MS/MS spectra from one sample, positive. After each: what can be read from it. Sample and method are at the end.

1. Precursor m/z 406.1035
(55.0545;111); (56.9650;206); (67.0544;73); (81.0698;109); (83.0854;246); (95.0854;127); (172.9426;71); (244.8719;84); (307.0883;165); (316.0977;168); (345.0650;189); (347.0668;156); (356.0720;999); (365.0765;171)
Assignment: Low-mass fragments fit 95.0854 C7H11+, 83.0854 C6H11+, 81.0698 C6H9+, 67.0544 C5H7+, 55.0545 C4H7+. Formula: undetermined. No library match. It comes off at 1.1 min.

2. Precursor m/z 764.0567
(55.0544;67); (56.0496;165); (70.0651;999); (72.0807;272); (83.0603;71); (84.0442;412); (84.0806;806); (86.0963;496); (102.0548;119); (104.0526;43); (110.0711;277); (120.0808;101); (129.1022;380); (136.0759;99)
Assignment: Low-mass fragments fit 136.0759 C8H10NO+, 129.1022 C6H13N2O+, 120.0808 C8H10N+, 110.0711 C5H8N3+, 102.0548 C4H8NO2+, 86.0963 C5H12N+, 84.0806 C5H10N+, 84.0442 C4H6NO+, 83.0603 C4H7N2+, 72.0807 C4H10N+, 70.0651 C4H8N+, 56.0496 C3H6N+, 55.0544 C4H7+. Commonly read as 110.0711 (histidine immonium), 86.0963 (leucine or isoleucine immonium), 84.0806 (lysine or pipecolate immonium), though other structures fit. Formula: undetermined. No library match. It comes off at 1.1 min.

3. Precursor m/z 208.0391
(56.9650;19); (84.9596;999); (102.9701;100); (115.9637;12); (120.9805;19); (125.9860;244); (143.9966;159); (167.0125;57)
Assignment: Probably not a sample metabolite as such: calcium adduct ion, CaC7H10N3O2+. It comes off at 1.1 min.

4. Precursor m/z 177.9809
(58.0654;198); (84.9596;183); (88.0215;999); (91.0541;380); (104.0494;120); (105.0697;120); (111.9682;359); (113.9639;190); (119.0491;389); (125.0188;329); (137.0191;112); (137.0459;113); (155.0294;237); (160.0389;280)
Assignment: Neutral losses: CH2O2 + H2O to 113.9639. Formula: undetermined. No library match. It comes off at 1.2 min.

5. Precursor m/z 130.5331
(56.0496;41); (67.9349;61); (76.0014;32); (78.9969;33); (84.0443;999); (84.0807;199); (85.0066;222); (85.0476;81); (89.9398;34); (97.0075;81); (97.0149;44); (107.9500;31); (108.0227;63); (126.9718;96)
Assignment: Formula: undetermined. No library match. It comes off at 1.2 min.

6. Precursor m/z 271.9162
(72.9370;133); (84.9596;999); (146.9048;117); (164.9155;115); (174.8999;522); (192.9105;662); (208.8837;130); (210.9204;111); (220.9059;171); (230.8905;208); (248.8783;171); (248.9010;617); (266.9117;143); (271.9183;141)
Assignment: Reads as inorganic or metal-containing ion. It comes off at 1.2 min.

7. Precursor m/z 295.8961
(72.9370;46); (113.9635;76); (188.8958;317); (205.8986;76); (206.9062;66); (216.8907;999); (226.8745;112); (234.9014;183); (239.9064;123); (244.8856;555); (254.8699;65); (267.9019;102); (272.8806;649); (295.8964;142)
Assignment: Reads as inorganic or metal-containing ion. It comes off at 1.2 min.

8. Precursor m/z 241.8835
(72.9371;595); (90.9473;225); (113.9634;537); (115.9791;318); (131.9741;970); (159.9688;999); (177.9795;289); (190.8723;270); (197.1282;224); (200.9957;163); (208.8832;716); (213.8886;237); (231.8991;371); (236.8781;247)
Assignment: Reads as inorganic or metal-containing ion. It comes off at 1.2 min.

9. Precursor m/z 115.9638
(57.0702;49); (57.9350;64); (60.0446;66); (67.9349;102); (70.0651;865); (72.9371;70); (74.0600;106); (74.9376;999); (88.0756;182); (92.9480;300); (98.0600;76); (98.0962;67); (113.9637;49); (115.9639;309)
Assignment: Probably not a sample metabolite as such: nickel adduct ion, NiC2H4NO+. It comes off at 1.3 min.

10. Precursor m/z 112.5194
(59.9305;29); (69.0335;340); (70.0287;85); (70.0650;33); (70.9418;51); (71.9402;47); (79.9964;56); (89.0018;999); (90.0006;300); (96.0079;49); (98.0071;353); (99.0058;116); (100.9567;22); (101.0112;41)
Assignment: Formula: undetermined. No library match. It comes off at 1.3 min.

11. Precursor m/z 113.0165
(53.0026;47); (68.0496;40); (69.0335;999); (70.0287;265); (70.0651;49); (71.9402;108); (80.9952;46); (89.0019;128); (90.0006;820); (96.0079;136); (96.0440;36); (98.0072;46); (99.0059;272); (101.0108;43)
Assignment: Formula: undetermined. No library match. It comes off at 1.3 min.

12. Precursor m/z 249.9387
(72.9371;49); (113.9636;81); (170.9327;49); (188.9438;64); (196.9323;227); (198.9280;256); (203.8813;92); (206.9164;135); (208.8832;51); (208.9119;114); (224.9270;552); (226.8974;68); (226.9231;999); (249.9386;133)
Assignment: Reads as inorganic or metal-containing ion. It comes off at 1.3 min.

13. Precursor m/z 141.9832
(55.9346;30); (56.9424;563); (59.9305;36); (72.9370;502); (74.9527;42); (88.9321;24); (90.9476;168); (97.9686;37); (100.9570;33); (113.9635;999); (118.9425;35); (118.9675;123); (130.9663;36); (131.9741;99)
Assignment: Reads as inorganic or metal-containing ion. It comes off at 1.3 min.

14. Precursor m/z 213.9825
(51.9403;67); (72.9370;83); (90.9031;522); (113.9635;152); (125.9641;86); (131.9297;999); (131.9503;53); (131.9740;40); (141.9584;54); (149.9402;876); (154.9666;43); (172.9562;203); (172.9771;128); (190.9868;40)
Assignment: Reads as inorganic or metal-containing ion. It comes off at 1.4 min.

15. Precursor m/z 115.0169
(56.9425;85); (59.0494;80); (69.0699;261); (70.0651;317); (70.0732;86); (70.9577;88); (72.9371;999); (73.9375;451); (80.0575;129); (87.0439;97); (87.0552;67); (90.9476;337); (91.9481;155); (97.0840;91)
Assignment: Formula: undetermined. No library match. It comes off at 1.4 min.

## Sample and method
Instrument: Q Exactive
Study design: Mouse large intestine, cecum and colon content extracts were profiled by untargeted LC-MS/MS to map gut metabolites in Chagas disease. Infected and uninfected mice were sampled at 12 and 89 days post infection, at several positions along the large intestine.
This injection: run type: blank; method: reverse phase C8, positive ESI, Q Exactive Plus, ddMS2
Dataset: Mice GIMap Large-Intestine Positive
